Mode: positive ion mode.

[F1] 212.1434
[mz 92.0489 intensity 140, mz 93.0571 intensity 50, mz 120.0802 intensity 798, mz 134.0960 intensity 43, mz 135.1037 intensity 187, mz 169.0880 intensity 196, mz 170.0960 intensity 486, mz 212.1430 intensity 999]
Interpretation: [M+H]+ of C15H17N; best candidate, uncertain: N-phenyl-4-propan-2-ylaniline, CC(C)c1ccc(Nc2ccccc2)cc1. Class: Benzene and substituted derivatives. (p = 0.69). It comes off at 16.4 min.
Peak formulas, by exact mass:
  212.1430 = C15H18N+ (precursor)
  170.0960 = C12H12N+ loss of C3H6
  169.0880 = C12H11N+•
  135.1037 = C9H13N+•
  134.0960 = C9H12N+ loss of C6H6
  120.0802 = C8H10N+ loss of C7H8
  92.0489 = C6H6N+
Chance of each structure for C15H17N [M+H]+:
  N-phenyl-4-propan-2-ylaniline, CC(C)c1ccc(Nc2ccccc2)cc1, p=0.69
  something else, p=0.31

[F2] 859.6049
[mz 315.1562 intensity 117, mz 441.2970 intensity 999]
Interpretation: Tentatively Diisononyl phthalate, CC(C)CCCCCCOC(=O)c1ccccc1C(=O)OCCCCCCC(C)C or a related isomer (C26H42O4, [2M+Na]+). Class: Benzene and substituted derivatives. Another ion of the same compound would help confirm this. (p = 0.56). It comes off at 16.4 min.
Peak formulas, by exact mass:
  441.2970 = C28H41O4+
  315.1562 = C17H24NaO4+

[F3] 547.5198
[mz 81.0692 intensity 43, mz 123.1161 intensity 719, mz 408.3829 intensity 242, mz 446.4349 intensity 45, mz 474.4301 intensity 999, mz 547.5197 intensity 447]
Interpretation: Likely formula C35H66N2O2 ([M+H]+, ion C35H67N2O2+). It comes off at 16.4 min.

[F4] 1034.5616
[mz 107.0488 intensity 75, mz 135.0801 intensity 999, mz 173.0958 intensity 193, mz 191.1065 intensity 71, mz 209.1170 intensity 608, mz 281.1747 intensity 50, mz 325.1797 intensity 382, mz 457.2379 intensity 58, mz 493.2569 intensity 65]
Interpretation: By mass alone: 135.0801 C9H11O+, 107.0488 C7H7O+. It comes off at 16.4 min.

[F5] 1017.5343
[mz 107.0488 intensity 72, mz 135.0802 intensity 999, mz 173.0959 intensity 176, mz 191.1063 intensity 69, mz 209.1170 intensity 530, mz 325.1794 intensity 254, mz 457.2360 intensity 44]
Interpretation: By mass alone: 135.0802 C9H11O+, 107.0488 C7H7O+. It comes off at 16.4 min.

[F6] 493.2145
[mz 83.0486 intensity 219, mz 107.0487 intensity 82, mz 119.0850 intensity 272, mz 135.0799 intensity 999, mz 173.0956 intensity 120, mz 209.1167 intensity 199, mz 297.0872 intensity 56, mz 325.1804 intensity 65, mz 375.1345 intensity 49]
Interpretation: By mass alone: 135.0799 C9H11O+, 119.0850 C9H11+, 107.0487 C7H7O+, 83.0486 C5H7O+. It comes off at 16.4 min.

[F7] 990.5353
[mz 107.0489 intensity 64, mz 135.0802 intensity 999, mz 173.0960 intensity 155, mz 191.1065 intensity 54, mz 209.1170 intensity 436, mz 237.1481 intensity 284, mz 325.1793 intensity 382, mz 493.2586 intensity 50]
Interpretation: By mass alone: 135.0802 C9H11O+, 107.0489 C7H7O+. It comes off at 16.4 min.

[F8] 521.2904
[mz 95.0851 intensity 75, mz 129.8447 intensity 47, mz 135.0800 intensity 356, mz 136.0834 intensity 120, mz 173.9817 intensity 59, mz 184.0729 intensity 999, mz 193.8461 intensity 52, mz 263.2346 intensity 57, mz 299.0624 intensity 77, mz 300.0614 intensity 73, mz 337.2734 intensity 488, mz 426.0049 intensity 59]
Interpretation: By mass alone: 135.0800 C9H11O+, 95.0851 C7H11+. It comes off at 16.4 min.

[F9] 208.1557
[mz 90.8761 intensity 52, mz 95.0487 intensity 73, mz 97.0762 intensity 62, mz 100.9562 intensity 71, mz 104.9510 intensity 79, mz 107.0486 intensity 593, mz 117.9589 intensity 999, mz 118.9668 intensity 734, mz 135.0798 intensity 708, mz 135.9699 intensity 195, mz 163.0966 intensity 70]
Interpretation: Likely inorganic or metal-containing ion. (p = 0.80). It comes off at 16.5 min.

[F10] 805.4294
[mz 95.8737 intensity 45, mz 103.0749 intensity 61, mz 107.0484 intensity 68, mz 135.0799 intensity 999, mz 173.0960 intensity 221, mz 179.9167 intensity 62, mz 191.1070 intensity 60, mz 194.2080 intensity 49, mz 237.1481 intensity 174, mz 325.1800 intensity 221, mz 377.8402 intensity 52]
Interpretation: By mass alone: 135.0799 C9H11O+, 107.0484 C7H7O+, 103.0749 C5H11O2+. It comes off at 16.5 min.

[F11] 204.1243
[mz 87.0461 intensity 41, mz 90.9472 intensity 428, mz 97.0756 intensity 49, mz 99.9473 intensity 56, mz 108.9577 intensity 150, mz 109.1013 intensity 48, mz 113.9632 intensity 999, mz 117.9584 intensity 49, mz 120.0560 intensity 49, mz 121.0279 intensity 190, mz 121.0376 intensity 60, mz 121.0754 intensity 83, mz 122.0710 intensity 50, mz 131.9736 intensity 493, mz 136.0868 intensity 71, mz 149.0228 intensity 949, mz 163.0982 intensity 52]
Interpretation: Tentative composition C10H14N5+. This spectrum alone may not be enough to confirm it. Much of the strong signal is not assigned to this ion. It comes off at 16.5 min.

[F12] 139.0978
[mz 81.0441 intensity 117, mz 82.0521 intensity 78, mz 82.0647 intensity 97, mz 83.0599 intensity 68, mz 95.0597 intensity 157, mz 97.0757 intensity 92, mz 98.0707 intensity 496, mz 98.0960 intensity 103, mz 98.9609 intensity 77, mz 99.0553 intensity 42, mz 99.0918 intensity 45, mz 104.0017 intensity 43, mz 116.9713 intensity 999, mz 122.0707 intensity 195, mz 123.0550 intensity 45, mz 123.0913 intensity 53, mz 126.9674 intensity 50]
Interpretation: Composition C6H11N4+; not identified further. Much of the strong signal is not assigned to this ion. It comes off at 16.6 min.

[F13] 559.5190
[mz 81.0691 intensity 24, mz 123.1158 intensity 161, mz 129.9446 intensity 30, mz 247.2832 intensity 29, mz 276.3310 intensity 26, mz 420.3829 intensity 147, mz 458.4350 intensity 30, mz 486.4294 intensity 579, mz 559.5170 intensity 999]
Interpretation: Tentative composition C34H68N2NaO2+. Another ion of the same compound would help confirm this. It comes off at 16.6 min.

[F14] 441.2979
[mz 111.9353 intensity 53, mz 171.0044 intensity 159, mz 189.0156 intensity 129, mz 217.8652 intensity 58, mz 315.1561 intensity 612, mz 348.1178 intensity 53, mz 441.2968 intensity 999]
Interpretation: Tentatively Diisononyl phthalate, CC(C)CCCCCCOC(=O)c1ccccc1C(=O)OCCCCCCC(C)C or a related isomer (C26H42O4, [M+Na]+). Class: Benzene and substituted derivatives. (p = 0.63). It comes off at 16.7 min.
Peak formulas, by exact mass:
  441.2968 = C26H42NaO4+ (precursor)
  315.1561 = C17H24NaO4+
  189.0156 = C8H6NaO4+
Chance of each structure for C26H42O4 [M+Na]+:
  Diisononyl phthalate, CC(C)CCCCCCOC(=O)c1ccccc1C(=O)OCCCCCCC(C)C, p=0.63
  Bis(3,5,5-trimethylhexyl) phthalate, CC(CCOC(=O)c1ccccc1C(=O)OCCC(C)CC(C)(C)C)CC(C)(C)C, p=0.09
  Dinonyl phthalate, CCCCCCCCCOC(=O)c1ccccc1C(=O)OCCCCCCCCC, p=0.05
  Di(2,6-dimethyl-4-heptyl) phthalate, CC(C)CC(CC(C)C)OC(=O)c1ccccc1C(=O)OC(CC(C)C)CC(C)C, p=0.04
  something else, p=0.19

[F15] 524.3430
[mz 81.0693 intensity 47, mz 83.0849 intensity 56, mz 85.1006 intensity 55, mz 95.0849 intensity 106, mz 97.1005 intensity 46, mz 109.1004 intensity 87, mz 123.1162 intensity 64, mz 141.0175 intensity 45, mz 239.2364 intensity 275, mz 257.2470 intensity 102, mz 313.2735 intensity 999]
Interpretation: Likely formula C25H46O10 ([M+NH4]+, ion C25H50NO10+). It comes off at 16.7 min.

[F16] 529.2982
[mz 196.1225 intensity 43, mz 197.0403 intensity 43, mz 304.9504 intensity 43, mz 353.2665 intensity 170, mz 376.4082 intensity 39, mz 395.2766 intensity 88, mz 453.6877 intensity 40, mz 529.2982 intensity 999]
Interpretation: Likely formula C25H46O10 ([M+Na]+, ion C25H46NaO10+). A better scan would help confirm this. (p = 0.92). It comes off at 16.7 min.
Peak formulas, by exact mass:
  529.2982 = C25H46NaO10+ (precursor)
  395.2766 = C23H39O5+
  353.2665 = C21H37O4+
  197.0403 = C7H10NaO5+

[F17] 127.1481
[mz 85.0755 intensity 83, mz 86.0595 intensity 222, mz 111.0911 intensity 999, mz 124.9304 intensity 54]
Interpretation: Tentative composition C9H19+. Much of the strong signal is not assigned to this ion. It comes off at 16.8 min.

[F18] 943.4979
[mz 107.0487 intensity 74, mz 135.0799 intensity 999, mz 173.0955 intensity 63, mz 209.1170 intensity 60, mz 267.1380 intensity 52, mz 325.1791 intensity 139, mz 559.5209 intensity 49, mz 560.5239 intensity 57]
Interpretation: By mass alone: 135.0799 C9H11O+, 107.0487 C7H7O+. It comes off at 17.0 min.

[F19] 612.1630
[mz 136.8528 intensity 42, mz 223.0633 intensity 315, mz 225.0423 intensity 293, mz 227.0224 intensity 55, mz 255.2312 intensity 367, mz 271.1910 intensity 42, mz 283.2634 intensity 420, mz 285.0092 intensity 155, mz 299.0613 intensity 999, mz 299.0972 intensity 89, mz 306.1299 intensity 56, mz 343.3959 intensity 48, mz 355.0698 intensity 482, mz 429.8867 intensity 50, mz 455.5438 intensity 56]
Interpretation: Likely siloxane background ion. (p = 0.95). It comes off at 17.0 min.

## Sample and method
Species: Sorghum bicolor
Mass spectrometer: Orbitrap Fusion
Material: root
Strain: accession PI29
Method: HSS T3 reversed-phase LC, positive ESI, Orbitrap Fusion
Title: Sorghum Root Metabolomics
